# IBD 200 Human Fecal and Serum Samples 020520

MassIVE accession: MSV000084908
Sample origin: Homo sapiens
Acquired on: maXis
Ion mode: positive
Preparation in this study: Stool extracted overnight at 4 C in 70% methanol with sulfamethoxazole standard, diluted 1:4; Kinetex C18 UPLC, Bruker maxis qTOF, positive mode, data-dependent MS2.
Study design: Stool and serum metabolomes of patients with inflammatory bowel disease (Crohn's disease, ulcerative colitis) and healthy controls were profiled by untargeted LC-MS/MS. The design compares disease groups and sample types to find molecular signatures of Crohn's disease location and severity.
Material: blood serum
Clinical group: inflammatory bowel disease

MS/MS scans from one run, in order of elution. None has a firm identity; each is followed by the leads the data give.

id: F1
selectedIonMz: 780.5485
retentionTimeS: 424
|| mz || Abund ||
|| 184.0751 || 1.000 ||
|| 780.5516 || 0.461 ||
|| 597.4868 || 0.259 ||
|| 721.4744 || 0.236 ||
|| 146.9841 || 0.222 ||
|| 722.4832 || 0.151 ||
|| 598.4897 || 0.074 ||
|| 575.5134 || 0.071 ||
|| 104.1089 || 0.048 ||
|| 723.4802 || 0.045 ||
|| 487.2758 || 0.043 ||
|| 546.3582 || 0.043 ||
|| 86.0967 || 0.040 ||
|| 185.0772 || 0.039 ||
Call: Tentative composition C42H80NNaO8P+. (p = 0.62).
Peak formulas, by exact mass: 780.5516 = precursor; 722.4832 = C38H70NNaO8P+ (loss of C4H10); 575.5134 = C37H67O4+; 104.1089 = C5H14NO+; 86.0967 = C5H12N+

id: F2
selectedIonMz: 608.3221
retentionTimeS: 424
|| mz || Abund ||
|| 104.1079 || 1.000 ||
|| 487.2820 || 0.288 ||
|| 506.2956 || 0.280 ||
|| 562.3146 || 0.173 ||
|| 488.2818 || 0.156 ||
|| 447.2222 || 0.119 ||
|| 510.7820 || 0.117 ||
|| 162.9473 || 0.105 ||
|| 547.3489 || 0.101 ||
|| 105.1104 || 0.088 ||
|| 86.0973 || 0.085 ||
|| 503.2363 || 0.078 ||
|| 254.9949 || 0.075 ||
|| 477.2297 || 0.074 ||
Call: Low-mass fragments fit 104.1079 C5H14NO+, 86.0973 C5H12N+. Possible markers: 104.1079 (choline).

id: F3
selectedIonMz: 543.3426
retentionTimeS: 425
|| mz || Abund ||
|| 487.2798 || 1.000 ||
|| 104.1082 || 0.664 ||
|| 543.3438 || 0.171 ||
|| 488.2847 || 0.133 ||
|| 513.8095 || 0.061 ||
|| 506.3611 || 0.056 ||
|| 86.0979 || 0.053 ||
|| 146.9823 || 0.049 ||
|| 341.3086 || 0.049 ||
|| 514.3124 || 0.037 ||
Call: Low-mass fragments fit 104.1082 C5H14NO+, 86.0979 C5H12N+. Possible markers: 104.1082 (choline).

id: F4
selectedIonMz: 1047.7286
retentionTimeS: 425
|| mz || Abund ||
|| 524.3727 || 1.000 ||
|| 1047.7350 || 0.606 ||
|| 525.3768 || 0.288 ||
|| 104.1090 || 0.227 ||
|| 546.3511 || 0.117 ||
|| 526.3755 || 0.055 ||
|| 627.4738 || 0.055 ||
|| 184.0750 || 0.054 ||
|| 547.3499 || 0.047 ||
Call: The ion is C52H109N2O14P2+. Some main peaks are unassigned, so the spectrum may be mixed.

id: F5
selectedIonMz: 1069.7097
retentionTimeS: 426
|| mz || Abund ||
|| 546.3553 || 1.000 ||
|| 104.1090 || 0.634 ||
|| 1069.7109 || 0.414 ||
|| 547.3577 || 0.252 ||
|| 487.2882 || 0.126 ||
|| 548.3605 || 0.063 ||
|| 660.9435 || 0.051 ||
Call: The ion is C52H108N2NaO14P2+. Some main peaks are unassigned, so the spectrum may be mixed.

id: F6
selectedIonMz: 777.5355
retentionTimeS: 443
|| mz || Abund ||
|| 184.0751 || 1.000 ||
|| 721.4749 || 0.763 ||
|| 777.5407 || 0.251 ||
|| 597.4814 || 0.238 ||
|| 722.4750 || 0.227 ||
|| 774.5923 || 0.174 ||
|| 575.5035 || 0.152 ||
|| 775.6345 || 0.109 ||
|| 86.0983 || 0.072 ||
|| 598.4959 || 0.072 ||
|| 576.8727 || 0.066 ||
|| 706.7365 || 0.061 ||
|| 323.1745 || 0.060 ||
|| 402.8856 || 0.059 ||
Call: Precursor loses C6H12O6 to 597.4814. Low-mass fragments fit 86.0983 C5H12N+.

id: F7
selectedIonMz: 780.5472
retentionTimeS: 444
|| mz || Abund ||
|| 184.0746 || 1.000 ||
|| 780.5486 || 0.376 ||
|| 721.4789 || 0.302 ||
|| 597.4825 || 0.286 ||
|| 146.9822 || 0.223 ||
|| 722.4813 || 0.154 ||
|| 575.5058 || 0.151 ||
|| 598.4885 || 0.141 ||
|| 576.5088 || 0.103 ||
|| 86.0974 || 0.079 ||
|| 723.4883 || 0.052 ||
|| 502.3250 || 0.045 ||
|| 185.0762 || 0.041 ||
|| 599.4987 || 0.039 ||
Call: Tentative composition C42H80NNaO8P+. Class: Glycerophospholipids. (p = 0.62).
Peak formulas, by exact mass: 722.4813 = C38H70NNaO8P+ (loss of C4H10); 721.4789 = C39H71NaO8P+ (loss of C3H9N); 146.9822 = C2H5NaO4P+; 86.0974 = C5H12N+

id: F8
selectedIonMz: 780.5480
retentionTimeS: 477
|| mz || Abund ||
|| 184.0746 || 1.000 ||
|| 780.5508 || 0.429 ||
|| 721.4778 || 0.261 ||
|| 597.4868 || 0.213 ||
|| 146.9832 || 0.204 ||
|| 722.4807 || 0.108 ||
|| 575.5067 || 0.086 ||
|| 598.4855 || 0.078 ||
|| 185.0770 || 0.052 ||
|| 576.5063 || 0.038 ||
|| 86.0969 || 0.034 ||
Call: Tentative composition C42H80NNaO8P+. (p = 0.62).
Peak formulas, by exact mass: 780.5508 = precursor; 721.4778 = C39H71NaO8P+ (loss of C3H9N); 146.9832 = C2H5NaO4P+

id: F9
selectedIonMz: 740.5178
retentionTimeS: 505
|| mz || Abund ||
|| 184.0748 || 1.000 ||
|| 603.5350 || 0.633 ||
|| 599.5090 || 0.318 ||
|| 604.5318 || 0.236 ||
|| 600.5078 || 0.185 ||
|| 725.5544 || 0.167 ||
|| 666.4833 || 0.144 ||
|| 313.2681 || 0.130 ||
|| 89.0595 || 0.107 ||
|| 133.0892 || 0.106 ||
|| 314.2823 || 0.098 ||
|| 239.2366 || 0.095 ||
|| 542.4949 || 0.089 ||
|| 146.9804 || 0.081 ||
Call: Tentatively the lipid PE 36:4 (C41H74NO8P, [M+H]+). (p = 0.61).
Peak formulas, by exact mass: 599.5090 = C39H67O4+

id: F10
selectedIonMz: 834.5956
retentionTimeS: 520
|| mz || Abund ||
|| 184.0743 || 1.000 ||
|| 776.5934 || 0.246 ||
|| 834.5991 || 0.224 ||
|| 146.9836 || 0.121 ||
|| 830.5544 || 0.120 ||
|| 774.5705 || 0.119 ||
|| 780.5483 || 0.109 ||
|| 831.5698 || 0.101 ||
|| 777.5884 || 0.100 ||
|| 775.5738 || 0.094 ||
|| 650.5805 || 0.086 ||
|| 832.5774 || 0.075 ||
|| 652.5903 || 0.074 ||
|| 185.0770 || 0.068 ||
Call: Likely the lipid PC 40:6 (C48H84NO8P, [M+H]+). (p = 0.84).
Peak formulas, by exact mass: 834.5991 = precursor; 777.5884 = C46H82O7P+ (loss of C2H3NO); 775.5738 = C46H80O7P+ (loss of C2H5NO)

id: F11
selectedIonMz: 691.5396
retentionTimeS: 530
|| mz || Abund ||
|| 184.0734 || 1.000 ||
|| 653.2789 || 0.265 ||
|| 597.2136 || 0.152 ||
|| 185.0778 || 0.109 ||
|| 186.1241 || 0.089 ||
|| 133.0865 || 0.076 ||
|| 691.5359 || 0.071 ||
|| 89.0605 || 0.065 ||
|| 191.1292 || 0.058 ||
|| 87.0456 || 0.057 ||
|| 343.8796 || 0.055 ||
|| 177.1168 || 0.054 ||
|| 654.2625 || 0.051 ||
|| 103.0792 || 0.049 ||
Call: Low-mass fragments fit 89.0605 C4H9O2+, 87.0456 C4H7O2+.

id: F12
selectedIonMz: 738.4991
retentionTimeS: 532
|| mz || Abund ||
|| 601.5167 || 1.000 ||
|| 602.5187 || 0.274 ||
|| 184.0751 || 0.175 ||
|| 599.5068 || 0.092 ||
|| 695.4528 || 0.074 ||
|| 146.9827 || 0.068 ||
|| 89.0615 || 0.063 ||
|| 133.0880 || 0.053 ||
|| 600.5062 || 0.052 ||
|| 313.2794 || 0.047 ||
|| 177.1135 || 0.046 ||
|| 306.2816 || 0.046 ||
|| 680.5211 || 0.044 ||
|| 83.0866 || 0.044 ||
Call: Tentative composition C41H73NO8P+.
Peak formulas, by exact mass: 600.5062 = C38H66NO4+; 599.5068 = C39H67O4+; 306.2816 = C20H36NO+; 83.0866 = C6H11+

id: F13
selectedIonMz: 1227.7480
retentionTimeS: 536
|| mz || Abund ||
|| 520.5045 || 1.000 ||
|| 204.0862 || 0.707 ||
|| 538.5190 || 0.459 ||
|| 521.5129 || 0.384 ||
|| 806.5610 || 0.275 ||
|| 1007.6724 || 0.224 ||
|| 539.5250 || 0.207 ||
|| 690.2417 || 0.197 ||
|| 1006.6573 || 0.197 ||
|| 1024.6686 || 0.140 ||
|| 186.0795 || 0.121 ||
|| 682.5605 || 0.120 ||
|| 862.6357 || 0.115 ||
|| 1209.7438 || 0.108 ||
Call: The ion is C60H111N2O23+. Some main peaks are unassigned, so the spectrum may be mixed.

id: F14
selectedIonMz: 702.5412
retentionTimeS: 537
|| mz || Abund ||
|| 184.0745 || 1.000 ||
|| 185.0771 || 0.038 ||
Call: Tentative composition C39H77NO7P+. (p = 0.79)

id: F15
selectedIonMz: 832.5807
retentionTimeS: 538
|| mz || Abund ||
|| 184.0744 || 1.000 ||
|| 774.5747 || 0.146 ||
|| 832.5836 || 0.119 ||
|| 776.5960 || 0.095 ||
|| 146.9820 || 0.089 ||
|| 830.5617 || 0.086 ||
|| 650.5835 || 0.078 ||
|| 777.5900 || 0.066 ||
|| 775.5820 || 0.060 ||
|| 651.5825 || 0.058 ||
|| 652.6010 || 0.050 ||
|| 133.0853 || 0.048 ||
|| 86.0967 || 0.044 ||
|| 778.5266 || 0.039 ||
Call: Likely the lipid PC 40:7 (C48H82NO8P, [M+H]+). This scan alone may not settle the call. (p = 0.81).
Peak formulas, by exact mass: 832.5836 = precursor; 777.5900 = C46H82O7P+ (loss of C2HNO); 776.5960 = C46H83NO6P+ (loss of C2O2); 651.5825 = C44H75O3+; 86.0967 = C5H12N+

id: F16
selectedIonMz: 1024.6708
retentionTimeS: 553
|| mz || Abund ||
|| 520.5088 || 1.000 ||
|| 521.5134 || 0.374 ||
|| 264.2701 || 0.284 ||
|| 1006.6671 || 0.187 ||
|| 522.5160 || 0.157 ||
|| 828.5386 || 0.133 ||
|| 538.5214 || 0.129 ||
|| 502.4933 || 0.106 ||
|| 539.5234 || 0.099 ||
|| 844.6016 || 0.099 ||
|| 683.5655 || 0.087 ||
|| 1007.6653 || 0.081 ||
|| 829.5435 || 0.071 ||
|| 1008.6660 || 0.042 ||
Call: The ion is C52H98NO18+. This scan alone may not settle the call. Some main peaks are unassigned, so the spectrum may be mixed.

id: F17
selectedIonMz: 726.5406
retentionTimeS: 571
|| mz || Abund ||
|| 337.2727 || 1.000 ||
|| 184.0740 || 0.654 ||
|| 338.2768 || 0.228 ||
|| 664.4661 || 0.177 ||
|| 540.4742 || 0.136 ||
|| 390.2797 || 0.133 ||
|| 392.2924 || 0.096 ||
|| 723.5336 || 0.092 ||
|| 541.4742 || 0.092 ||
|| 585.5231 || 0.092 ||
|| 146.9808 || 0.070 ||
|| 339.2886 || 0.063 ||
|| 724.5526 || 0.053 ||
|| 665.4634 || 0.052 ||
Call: The ion is C41H77NO7P+.

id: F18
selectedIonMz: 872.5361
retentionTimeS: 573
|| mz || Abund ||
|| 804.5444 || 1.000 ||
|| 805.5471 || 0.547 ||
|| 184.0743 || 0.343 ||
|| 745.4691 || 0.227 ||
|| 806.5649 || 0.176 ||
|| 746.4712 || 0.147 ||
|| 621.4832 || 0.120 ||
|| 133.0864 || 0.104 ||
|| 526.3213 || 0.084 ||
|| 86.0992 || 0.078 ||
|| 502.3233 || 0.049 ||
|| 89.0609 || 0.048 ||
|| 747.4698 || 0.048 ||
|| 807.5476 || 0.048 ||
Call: Tentative composition C47H80NNaO10P+. This ion alone may not settle the call.

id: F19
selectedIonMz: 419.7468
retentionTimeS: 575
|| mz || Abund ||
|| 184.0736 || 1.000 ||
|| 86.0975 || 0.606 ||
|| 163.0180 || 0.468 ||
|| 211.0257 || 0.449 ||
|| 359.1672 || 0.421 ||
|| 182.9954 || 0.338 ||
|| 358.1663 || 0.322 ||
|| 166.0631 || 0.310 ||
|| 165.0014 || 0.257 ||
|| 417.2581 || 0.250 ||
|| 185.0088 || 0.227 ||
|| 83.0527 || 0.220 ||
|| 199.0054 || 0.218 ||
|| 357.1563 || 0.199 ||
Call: Low-mass fragments fit 86.0975 C5H12N+.

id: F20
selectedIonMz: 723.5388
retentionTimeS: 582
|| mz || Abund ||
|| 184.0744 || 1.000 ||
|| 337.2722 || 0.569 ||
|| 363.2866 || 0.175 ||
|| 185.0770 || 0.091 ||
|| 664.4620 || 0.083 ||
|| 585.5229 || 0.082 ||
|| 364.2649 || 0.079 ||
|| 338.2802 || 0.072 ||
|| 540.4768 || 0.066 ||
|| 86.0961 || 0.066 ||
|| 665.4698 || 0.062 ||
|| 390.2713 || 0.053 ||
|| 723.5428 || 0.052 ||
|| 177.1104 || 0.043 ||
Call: Tentative composition C39H77N2NaO6P+. This scan alone may not settle the call. (p = 0.74).
Peak formulas, by exact mass: 723.5428 = precursor; 665.4698 = C35H67N2NaO6P+ (loss of C4H10); 86.0961 = C5H12N+

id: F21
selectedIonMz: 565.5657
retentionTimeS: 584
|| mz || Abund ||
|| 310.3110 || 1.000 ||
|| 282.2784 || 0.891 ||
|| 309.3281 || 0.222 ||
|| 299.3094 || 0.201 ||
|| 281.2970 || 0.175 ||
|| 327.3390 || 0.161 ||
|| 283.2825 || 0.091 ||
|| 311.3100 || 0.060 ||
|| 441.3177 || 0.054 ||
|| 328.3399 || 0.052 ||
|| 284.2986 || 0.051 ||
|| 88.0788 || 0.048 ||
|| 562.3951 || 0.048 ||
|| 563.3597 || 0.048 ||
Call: Likely N-[2-(hexadecanoylamino)ethyl]octadecanamide, CCCCCCCCCCCCCCCCCC(=O)NCCNC(=O)CCCCCCCCCCCCCCC or a close isomer (C36H72N2O2, [M+H]+). Class: Fatty Acyls. (p = 0.73).
Peak formulas, by exact mass: 327.3390 = C20H43N2O+; 311.3100 = C19H39N2O+; 310.3110 = C20H40NO+; 309.3281 = C20H41N2+; 299.3094 = C18H39N2O+; 284.2986 = C18H38NO+; 281.2970 = C18H37N2+
Possible structures for C36H72N2O2 [M+H]+ (probability): 73% N-[2-(hexadecanoylamino)ethyl]octadecanamide, CCCCCCCCCCCCCCCCCC(=O)NCCNC(=O)CCCCCCCCCCCCCCC; 27% not listed

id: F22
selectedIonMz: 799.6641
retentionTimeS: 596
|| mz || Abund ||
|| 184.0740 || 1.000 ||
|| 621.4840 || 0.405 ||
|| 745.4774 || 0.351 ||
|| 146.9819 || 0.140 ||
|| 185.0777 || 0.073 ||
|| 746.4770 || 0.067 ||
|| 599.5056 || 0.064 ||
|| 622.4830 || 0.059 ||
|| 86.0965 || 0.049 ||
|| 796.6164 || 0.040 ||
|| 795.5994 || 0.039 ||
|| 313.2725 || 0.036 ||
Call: Likely the lipid SM 41:2;O2 (C46H91N2O6P, [M+H]+). (p = 0.85).
Peak formulas, by exact mass: 86.0965 = C5H12N+

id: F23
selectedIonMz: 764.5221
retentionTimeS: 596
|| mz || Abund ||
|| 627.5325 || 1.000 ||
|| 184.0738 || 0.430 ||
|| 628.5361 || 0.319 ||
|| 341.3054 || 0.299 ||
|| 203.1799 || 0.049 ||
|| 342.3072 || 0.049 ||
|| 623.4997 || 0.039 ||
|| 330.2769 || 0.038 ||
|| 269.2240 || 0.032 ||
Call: Tentative composition C43H75NO8P+. Class: Glycerophospholipids. (p = 0.81).
Peak formulas, by exact mass: 341.3054 = C21H41O3+; 203.1799 = C15H23+

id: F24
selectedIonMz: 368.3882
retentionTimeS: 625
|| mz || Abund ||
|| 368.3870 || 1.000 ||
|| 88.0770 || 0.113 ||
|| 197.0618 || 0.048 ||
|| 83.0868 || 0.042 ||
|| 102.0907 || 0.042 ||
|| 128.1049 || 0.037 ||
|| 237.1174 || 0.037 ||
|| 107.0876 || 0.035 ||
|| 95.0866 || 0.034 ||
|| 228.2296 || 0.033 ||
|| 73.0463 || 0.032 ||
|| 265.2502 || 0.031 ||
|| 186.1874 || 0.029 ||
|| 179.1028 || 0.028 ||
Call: Low-mass fragments fit 107.0876 C8H11+, 95.0866 C7H11+, 88.0770 C4H10NO+, 83.0868 C6H11+.

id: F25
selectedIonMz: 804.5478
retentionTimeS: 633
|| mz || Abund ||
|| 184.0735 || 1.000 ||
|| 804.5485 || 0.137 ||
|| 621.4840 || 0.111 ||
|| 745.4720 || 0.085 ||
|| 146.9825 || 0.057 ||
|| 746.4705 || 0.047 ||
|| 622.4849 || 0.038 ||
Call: Likely the lipid PC 38:7 (C46H78NO8P, [M+H]+). This scan alone may not settle the call. (p = 0.70)

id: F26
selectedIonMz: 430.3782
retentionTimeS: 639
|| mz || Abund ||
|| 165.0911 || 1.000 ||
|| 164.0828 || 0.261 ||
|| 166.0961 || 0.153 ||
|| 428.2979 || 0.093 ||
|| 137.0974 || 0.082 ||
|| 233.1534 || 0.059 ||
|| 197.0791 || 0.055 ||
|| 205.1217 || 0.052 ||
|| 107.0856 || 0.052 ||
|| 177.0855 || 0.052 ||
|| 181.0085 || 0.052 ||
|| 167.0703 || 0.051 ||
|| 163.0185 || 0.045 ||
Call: Tentative composition C29H49O2+. The selected precursor is its M+1 isotope peak. (p = 0.67)

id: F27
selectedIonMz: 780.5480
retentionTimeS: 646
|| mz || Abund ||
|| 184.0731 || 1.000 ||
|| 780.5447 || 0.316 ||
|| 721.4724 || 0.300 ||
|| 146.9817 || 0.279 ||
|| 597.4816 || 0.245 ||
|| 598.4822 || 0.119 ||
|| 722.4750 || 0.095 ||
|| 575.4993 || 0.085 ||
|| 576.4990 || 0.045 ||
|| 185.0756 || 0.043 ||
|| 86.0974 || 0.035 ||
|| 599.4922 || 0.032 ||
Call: Tentative composition C42H80NNaO8P+. (p = 0.62)

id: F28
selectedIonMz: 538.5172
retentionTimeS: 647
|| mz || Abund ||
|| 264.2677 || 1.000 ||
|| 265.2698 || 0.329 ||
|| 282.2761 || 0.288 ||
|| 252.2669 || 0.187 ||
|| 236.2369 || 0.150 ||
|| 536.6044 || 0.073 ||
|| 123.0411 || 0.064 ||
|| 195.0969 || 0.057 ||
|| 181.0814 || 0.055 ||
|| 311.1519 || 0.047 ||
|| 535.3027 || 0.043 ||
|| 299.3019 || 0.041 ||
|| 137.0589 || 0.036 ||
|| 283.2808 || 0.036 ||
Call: The ion is C34H68NO3+. This scan alone may not settle the call.

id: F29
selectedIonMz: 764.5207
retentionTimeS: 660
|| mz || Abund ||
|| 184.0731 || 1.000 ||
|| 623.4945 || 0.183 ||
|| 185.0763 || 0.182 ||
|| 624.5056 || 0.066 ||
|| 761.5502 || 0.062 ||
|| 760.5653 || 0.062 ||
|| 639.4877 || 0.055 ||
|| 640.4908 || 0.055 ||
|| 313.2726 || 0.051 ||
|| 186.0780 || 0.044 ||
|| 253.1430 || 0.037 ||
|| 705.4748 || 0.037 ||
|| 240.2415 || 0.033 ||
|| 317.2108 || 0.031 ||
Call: Tentative composition C43H75NO8P+. (p = 0.79).
Peak formulas, by exact mass: 640.4908 = C40H67NO3P+
